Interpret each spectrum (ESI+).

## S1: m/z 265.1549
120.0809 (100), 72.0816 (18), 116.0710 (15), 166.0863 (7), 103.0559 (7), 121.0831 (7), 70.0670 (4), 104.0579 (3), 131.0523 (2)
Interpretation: Ion C14H21N2O3+, likely [M+H]+ of C14H20N2O3; structure open. Class: Carboxylic acids and derivatives. Confidence 0.98. It comes off at 2.1 min.
Peak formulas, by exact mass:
- 72.0816 = C4H10N+
- 116.0710 = C5H10NO2+
- 166.0863 = C9H12NO2+
Structure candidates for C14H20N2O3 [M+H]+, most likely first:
- Valylphenylalanine, CC(C)C(N)C(=O)NC(Cc1ccccc1)C(=O)O: 0.10
- not listed: 0.90

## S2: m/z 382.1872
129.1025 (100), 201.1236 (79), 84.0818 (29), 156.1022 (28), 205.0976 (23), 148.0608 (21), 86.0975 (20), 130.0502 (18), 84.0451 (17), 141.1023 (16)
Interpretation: By mass alone: 156.1022 C8H14NO2+, 141.1023 C7H13N2O+, 130.0502 C5H8NO3+. Ranked ion formulas (unconfirmed): C20H24N5O3+ (score 0.11, explains 62%). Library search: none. It comes off at 2.0 min.

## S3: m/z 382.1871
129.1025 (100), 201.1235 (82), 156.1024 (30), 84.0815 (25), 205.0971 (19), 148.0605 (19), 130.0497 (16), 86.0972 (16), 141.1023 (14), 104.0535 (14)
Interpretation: By mass alone: 156.1024 C8H14NO2+, 148.0605 C5H10NO4+, 141.1023 C7H13N2O+, 130.0497 C5H8NO3+. No confident formula. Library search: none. It comes off at 2.0 min.

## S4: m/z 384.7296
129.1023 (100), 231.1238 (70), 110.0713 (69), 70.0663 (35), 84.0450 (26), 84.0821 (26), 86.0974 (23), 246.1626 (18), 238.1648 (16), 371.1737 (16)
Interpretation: By mass alone: 110.0713 C5H8N3+, 84.0450 C4H6NO+. Possible markers: 110.0713 (histidine immonium), 84.0450 (glutamate or glutamine fragment). No confident formula. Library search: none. It comes off at 1.9 min.

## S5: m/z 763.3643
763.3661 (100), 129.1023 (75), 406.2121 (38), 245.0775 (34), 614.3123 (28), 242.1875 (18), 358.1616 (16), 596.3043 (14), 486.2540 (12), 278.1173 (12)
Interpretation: No confident formula. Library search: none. It comes off at 1.8 min.

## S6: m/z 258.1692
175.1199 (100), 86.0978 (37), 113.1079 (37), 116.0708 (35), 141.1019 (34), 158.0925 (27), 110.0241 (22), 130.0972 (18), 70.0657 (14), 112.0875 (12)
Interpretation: Ion formula probably C13H24NO4+. This spectrum alone may not be enough to confirm it. Confidence 0.55. It comes off at 2.0 min.
Peak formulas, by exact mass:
- 70.0657 = C4H8N+
- 110.0241 = C5H4NO2+
- 116.0708 = C5H10NO2+
Structure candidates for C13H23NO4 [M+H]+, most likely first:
- 4-oxo-4-(2,2,6,6-tetramethylpiperidin-4-yl)oxybutanoic acid, CC1(C)CC(OC(=O)CCC(=O)O)CC(C)(C)N1: 0.22
- not listed: 0.78

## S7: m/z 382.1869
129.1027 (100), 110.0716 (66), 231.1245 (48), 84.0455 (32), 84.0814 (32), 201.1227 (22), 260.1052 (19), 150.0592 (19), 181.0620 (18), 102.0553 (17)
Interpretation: By mass alone: 102.0553 C4H8NO2+, 84.0814 C5H10N+. Possible markers: 84.0814 (lysine or pipecolate immonium). No confident formula. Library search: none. It comes off at 1.8 min.

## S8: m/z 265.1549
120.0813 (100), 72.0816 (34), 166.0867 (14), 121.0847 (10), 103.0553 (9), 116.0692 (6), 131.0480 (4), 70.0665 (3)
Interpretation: [M+H]+ of C14H20N2O3; probably Phenylalanylvaline, CC(C)C(NC(=O)C(N)Cc1ccccc1)C(=O)O or a near isomer. Class: Carboxylic acids and derivatives. This scan alone may not settle the call. Confidence 0.74. It comes off at 2.1 min.
Peak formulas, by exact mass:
- 72.0816 = C4H10N+
- 166.0867 = C9H12NO2+
Structure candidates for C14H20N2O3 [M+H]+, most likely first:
- Phenylalanylvaline, CC(C)C(NC(=O)C(N)Cc1ccccc1)C(=O)O: 0.74
- not listed: 0.26

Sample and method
Source given for the study: food metagenome
Mass spectrometer: maXis
Extract: ethanol
Material: food and beverage
Method: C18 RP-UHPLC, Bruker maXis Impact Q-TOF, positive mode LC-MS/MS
Study: Global Foodomics dataset 3500
